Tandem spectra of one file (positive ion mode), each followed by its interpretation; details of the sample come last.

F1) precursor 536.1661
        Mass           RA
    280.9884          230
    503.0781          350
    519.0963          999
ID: Likely siloxane background ion. This scan alone may not settle the call. Retention 1894 s.

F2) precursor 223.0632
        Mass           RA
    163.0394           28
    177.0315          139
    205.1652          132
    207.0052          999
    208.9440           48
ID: Likely siloxane background ion. This scan alone may not settle the call. Retention 1926 s.

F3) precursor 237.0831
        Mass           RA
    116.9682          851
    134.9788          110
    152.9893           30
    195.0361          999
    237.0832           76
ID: Probably not a sample metabolite as such: calcium adduct ion, CaC8H21O3S+. Retention 1930 s.

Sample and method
Organism or sample type: Mus musculus
Mass spectrometer: LTQ Orbitrap Velos
Sample: material: lung; method: lipidomics LC-MS/MS positive mode, LTQ Orbitrap Velos; time: 4 days
Study: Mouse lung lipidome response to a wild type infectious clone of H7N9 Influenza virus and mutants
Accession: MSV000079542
